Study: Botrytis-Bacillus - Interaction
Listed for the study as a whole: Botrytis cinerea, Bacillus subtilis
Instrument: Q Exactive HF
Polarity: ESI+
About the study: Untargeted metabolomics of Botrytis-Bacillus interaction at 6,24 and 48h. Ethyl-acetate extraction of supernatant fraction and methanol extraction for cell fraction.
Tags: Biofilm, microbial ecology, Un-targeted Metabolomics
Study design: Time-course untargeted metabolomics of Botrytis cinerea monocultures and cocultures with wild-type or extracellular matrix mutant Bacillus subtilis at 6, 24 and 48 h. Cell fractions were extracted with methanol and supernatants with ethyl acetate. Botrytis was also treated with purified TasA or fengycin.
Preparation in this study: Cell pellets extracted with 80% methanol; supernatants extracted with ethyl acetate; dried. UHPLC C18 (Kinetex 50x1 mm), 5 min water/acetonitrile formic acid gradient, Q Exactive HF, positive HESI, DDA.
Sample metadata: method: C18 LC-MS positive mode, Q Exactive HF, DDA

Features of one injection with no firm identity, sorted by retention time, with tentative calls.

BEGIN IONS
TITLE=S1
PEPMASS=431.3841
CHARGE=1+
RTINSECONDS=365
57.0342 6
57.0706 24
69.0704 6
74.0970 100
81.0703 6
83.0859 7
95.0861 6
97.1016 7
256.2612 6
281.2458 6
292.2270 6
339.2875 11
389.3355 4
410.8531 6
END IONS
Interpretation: Small ions: 97.1016 C7H13+, 95.0861 C7H11+, 83.0859 C6H11+, 81.0703 C6H9+, 74.0970 C4H12N+, 69.0704 C5H9+. Ranked ion formulas (unconfirmed): C24H51N2O4+ 0.46. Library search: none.

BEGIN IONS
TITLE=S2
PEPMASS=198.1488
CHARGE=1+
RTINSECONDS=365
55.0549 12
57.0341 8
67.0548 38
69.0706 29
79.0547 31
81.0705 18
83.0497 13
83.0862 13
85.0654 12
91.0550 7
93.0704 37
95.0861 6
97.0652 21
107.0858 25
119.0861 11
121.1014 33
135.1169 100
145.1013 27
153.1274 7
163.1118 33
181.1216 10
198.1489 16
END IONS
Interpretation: Ion formula probably C11H20NO2+. This spectrum alone may not be enough to confirm it.
Peaks: 198.1489: precursor; 163.1118: C11H15O+ (H2O + NH3 lost); 153.1274: C10H17O+ (CH3NO lost); 145.1013: C11H13+ (2 H2O + NH3 lost); 135.1169: C10H15+ (CH5NO2 lost); 121.1014: C9H13+ (C2H7NO2 lost); 119.0861: C9H11+ (C2H9NO2 lost); 107.0858: C8H11+ (C3H9NO2 lost); 97.0652: C6H9O+ (C5H11NO lost); 95.0861: C7H11+ (C4H9NO2 lost); 93.0704: C7H9+ (C4H11NO2 lost); 91.0550: C7H7+ (C4H13NO2 lost); 85.0654: C5H9O+ (C6H11NO lost); 83.0862: C6H11+ (C5H9NO2 lost); 83.0497: C5H7O+ (C6H13NO lost); 81.0705: C6H9+ (C5H11NO2 lost); 79.0547: C6H7+ (C5H13NO2 lost); 69.0706: C5H9+ (C6H11NO2 lost); 67.0548: C5H7+ (C6H13NO2 lost); 57.0341: C3H5O+ (C8H15NO lost); 55.0549: C4H7+ (C7H13NO2 lost)

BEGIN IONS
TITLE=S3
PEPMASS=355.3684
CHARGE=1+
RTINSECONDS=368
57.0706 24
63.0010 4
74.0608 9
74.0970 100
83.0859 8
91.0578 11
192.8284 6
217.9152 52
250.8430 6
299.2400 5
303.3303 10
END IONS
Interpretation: Small ions: 83.0859 C6H11+, 74.0970 C4H12N+. No confident formula. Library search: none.

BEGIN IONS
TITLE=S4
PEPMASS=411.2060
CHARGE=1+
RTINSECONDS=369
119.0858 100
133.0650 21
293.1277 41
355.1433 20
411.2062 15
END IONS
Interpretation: Neutral losses: C4H8 to 355.1433. Small ions: 119.0858 C9H11+. Ranked ion formulas (unconfirmed): C19H31N4O4S+ 0.20. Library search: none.

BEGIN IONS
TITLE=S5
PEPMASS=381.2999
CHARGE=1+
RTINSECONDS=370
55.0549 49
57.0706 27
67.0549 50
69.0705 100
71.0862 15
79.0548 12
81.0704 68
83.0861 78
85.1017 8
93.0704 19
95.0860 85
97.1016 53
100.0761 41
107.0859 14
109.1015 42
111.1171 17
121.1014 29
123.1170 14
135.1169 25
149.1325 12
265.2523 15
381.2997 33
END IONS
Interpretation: Ion formula probably C23H41O4+.
Peaks: 381.2997: precursor; 265.2523: C18H33O+ (C5H8O3 lost); 149.1325: C11H17+; 135.1169: C10H15+; 123.1170: C9H15+; 121.1014: C9H13+; 111.1171: C8H15+; 109.1015: C8H13+; 107.0859: C8H11+; 97.1016: C7H13+; 95.0860: C7H11+; 93.0704: C7H9+; 85.1017: C6H13+; 83.0861: C6H11+; 81.0704: C6H9+; 79.0548: C6H7+; 71.0862: C5H11+; 69.0705: C5H9+; 67.0549: C5H7+; 57.0706: C4H9+; 55.0549: C4H7+

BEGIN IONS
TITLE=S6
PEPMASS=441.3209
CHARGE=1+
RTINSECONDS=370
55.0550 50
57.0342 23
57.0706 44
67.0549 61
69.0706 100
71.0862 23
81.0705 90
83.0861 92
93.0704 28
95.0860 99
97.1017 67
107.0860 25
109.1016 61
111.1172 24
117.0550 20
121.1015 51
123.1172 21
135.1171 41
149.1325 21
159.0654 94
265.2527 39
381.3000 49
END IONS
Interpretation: C25H45O6+; most likely C25H44O6 as [M+H]+. No structure assigned.
Peaks: 381.3000: C23H41O4+ (C2H4O2 lost); 265.2527: C18H33O+ (C7H12O5 lost); 159.0654: C7H11O4+; 149.1325: C11H17+; 135.1171: C10H15+; 123.1172: C9H15+; 121.1015: C9H13+; 117.0550: C5H9O3+; 111.1172: C8H15+; 109.1016: C8H13+; 107.0860: C8H11+; 97.1017: C7H13+; 95.0860: C7H11+; 93.0704: C7H9+; 83.0861: C6H11+; 81.0705: C6H9+; 71.0862: C5H11+; 69.0706: C5H9+; 67.0549: C5H7+; 57.0706: C4H9+; 57.0342: C3H5O+; 55.0550: C4H7+

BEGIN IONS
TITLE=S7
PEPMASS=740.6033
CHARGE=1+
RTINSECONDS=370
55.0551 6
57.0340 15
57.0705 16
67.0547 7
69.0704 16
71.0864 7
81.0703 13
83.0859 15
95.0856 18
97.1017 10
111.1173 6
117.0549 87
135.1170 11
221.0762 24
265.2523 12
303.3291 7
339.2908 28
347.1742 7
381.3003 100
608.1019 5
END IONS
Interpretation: Ion formula probably C43H82NO8+.
Peaks: 381.3003: C23H41O4+; 339.2908: C21H39O3+; 265.2523: C18H33O+; 135.1170: C10H15+; 117.0549: C5H9O3+; 111.1173: C8H15+; 97.1017: C7H13+; 95.0856: C7H11+; 83.0859: C6H11+; 81.0703: C6H9+; 71.0864: C5H11+; 69.0704: C5H9+; 67.0547: C5H7+; 57.0705: C4H9+; 57.0340: C3H5O+; 55.0551: C4H7+
Candidates, with the chance of each: 2,3-diacetyloxypropyl 18-octadec-12-enoyloxyoctadecanoate, CCCCCC=CCCCCCCCCCCC(=O)OCCCCCCCCCCCCCCCCCC(=O)OCC(COC(C)=O)OC(C)=O as [M+NH4]+, p=0.08; CCCCCCCCCCCCCCCCCC(=O)OCC(COC(=O)CC(N)C(=O)O)OC(=O)CCCCCCCCCCCCCCCCC as [M+H]+, p=0.05; 2,3-diacetyloxypropyl 12-octadec-2-enoyloxyoctadecanoate, CCCCCCCCCCCCCCCC=CC(=O)OC(CCCCCC)CCCCCCCCCCC(=O)OCC(COC(C)=O)OC(C)=O as [M+NH4]+, p=0.03; other, p=0.84

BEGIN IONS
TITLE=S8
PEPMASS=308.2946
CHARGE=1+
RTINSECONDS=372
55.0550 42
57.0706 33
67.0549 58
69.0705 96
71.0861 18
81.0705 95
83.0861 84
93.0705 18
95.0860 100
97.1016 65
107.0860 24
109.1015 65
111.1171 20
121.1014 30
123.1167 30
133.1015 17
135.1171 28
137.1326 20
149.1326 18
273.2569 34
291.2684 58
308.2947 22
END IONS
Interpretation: A weak lead: FA 20:2 amide, C20H37NO, [M+H]+.
Peaks: 308.2947: precursor; 291.2684: C20H35O+ (NH3 lost); 149.1326: C11H17+ (C9H21NO lost); 137.1326: C10H17+ (C10H21NO lost); 135.1171: C10H15+ (C10H23NO lost); 133.1015: C10H13+ (C10H25NO lost); 123.1167: C9H15+ (C11H23NO lost); 121.1014: C9H13+ (C11H25NO lost); 111.1171: C8H15+ (C12H23NO lost); 109.1015: C8H13+ (C12H25NO lost); 107.0860: C8H11+; 97.1016: C7H13+; 95.0860: C7H11+; 93.0705: C7H9+; 83.0861: C6H11+; 81.0705: C6H9+; 71.0861: C5H11+; 69.0705: C5H9+; 67.0549: C5H7+; 57.0706: C4H9+; 55.0550: C4H7+

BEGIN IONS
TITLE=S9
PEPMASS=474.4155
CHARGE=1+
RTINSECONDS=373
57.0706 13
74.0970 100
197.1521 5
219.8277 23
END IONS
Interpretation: Small ions: 74.0970 C4H12N+. Ranked ion formulas (unconfirmed): C27H56NO5+ 0.34. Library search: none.

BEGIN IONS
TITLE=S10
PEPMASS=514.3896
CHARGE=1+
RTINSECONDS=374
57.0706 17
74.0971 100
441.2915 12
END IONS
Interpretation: Ion formula probably C32H52NO4+. A better scan would help confirm this.
Peaks: 74.0971: C4H12N+; 57.0706: C4H9+

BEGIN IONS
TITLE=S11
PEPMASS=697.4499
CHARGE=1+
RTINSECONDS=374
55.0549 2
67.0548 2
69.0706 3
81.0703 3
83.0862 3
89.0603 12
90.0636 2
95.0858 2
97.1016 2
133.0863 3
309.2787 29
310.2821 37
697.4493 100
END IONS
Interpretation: Small ions: 133.0863 C6H13O3+, 89.0603 C4H9O2+, 83.0862 C6H11+, 81.0703 C6H9+, 67.0548 C5H7+. No confident formula. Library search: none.

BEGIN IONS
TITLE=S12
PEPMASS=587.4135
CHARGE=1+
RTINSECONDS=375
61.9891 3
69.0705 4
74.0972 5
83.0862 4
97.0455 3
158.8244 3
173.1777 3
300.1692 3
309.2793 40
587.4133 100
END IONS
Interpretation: Small ions: 83.0862 C6H11+, 69.0705 C5H9+. No confident formula. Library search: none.

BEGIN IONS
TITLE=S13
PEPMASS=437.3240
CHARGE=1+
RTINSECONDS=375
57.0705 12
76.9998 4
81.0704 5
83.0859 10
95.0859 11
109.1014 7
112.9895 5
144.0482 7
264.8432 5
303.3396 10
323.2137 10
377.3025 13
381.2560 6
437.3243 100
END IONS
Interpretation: Tentatively 2-[2-(2-hydroxyethoxy)ethoxy]ethyl (Z)-octadec-9-enoate, CCCCCCCCC=CCCCCCCCC(=O)OCCOCCOCCO or a related isomer (C24H46O5, [M+Na]+). This ion alone may not settle the call.
Peaks: 437.3243: precursor; 377.3025: C22H42NaO3+ (C2H4O2 lost); 109.1014: C8H13+; 95.0859: C7H11+; 83.0859: C6H11+; 81.0704: C6H9+; 76.9998: C3H2NaO+; 57.0705: C4H9+

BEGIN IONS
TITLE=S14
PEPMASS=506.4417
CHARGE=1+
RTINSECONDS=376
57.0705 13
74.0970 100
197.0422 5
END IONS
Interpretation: Ion formula probably C28H60NO6+. This ion alone may not settle the call.
Peaks: 74.0970: C4H12N+; 57.0705: C4H9+

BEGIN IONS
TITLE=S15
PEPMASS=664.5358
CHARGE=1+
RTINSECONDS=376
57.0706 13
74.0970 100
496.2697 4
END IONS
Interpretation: Ion formula probably C36H74NO9+. This ion alone may not settle the call.
Peaks: 74.0970: C4H12N+; 57.0706: C4H9+

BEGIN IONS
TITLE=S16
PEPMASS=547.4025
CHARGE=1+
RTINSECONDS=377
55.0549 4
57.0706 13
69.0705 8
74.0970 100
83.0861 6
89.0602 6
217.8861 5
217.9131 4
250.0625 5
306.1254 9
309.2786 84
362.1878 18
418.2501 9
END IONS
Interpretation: Small ions: 89.0602 C4H9O2+, 83.0861 C6H11+, 74.0970 C4H12N+, 69.0705 C5H9+. No confident formula. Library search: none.

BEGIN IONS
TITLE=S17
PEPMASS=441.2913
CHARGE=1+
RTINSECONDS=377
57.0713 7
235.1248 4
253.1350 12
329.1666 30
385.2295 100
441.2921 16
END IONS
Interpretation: Neutral losses: C4H8 to 385.2295. Ranked ion formulas (unconfirmed): C28H42O2P+ 0.14. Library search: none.

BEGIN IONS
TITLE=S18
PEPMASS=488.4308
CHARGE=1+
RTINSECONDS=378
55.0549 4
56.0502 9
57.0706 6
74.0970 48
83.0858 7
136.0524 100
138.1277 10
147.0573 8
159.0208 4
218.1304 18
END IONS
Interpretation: Small ions: 138.1277 C9H16N+, 83.0858 C6H11+, 74.0970 C4H12N+. No confident formula. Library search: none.

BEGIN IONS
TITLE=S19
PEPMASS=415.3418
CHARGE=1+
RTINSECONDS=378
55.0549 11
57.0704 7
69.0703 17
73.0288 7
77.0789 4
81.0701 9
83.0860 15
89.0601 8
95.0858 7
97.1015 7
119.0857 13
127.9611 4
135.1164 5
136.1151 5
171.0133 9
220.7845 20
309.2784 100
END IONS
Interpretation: Composition C24H47O5+; not identified further.

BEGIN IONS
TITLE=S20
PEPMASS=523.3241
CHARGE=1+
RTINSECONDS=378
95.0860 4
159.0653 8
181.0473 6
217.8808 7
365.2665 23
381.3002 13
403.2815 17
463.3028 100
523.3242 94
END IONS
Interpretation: C27H48NaO8+; most likely C27H48O8 as [M+Na]+. No structure assigned.
Peaks: 523.3242: precursor; 463.3028: C25H44NaO6+ (C2H4O2 lost); 403.2815: C23H40NaO4+ (C4H8O4 lost); 381.3002: C23H41O4+ (C4H7NaO4 lost); 365.2665: C20H38NaO4+ (C7H10O4 lost); 181.0473: C7H10NaO4+; 159.0653: C7H11O4+; 95.0860: C7H11+
Candidates for C27H48O8 [M+Na]+, with the chance of each: 2,3-diacetyloxypropyl 12-acetyloxyoctadecanoate, CCCCCCC(CCCCCCCCCCC(=O)OCC(COC(C)=O)OC(C)=O)OC(C)=O, p=0.30; 1,3-diacetyloxypropan-2-yl 12-acetyloxyoctadecanoate, CCCCCCC(CCCCCCCCCCC(=O)OC(COC(C)=O)COC(C)=O)OC(C)=O, p=0.13; CCCCCCCC(CCCCCCCCCC(=O)OCC(COC(C)=O)OC(C)=O)OC(C)=O, p=0.10; 2,3-diacetyloxypropyl 10-acetyloxyoctadecanoate, CCCCCCCCC(CCCCCCCCC(=O)OCC(COC(C)=O)OC(C)=O)OC(C)=O, p=0.05; 2,3-diacetyloxypropyl 3-acetyloxyoctadecanoate, CCCCCCCCCCCCCCCC(CC(=O)OCC(COC(C)=O)OC(C)=O)OC(C)=O, p=0.04; other, p=0.38

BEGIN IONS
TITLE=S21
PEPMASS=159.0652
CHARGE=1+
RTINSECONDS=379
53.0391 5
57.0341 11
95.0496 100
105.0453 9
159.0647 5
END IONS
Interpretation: C7H11O4+; most likely C7H10O4 as [M+H]+. No structure assigned.
Peaks: 159.0647: precursor; 95.0496: C6H7O+ (CH2O2 + H2O lost); 57.0341: C3H5O+ (C4H6O3 lost); 53.0391: C4H5+ (C3H6O4 lost)

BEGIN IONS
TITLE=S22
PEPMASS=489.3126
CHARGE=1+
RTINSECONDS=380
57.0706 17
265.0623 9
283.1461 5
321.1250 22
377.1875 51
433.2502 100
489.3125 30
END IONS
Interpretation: C29H46O4P+; most likely C29H45O4P as [M+H]+. No structure assigned.
Peaks: 489.3125: precursor; 433.2502: C25H38O4P+ (C4H8 lost); 377.1875: C21H30O4P+ (C8H16 lost); 321.1250: C17H22O4P+ (C12H24 lost); 283.1461: C15H24O3P+; 265.0623: C13H14O4P+; 57.0706: C4H9+
Candidates for C29H45O4P [M+H]+, with the chance of each: bis(2,4-ditert-butylphenyl) methyl phosphate, COP(=O)(Oc1ccc(C(C)(C)C)cc1C(C)(C)C)Oc1ccc(C(C)(C)C)cc1C(C)(C)C, p=0.25; COP(O)Oc1c(-c2cc(C(C)(C)C)cc(C(C)(C)C)c2O)cc(C(C)(C)C)cc1C(C)(C)C, p=0.04; other, p=0.71
